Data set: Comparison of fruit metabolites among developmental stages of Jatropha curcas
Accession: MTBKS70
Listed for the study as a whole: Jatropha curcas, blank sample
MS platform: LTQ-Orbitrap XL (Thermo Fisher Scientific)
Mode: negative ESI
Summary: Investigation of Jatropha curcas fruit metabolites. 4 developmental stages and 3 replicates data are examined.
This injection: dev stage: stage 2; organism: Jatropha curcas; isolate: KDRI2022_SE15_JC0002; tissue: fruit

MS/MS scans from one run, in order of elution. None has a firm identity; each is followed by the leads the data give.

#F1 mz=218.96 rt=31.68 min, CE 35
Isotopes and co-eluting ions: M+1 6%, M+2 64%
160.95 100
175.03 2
Ion formula probably C8H5Cl2O3-. This scan alone may not settle the call.

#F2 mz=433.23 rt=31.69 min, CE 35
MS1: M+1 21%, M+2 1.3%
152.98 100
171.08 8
Ion formula probably C21H38O7P-. This scan alone may not settle the call.

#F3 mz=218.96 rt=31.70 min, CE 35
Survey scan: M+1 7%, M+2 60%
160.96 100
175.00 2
The ion is C8H5Cl2O3-. This scan alone may not settle the call.

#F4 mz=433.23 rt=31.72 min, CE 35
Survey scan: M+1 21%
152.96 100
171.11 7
Ion formula probably C21H38O7P-. This scan alone may not settle the call.

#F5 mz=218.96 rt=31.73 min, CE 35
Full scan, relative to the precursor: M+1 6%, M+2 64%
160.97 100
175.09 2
Ion formula probably C8H5Cl2O3-.

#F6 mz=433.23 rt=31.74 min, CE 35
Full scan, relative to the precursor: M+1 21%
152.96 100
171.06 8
Ion formula probably C21H38O7P-. This scan alone may not settle the call.

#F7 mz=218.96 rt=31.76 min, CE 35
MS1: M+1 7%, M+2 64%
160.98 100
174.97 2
Ion formula probably C8H5Cl2O3-.

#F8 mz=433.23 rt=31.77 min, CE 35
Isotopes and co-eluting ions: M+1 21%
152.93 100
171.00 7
Ion formula probably C21H38O7P-. This scan alone may not settle the call.
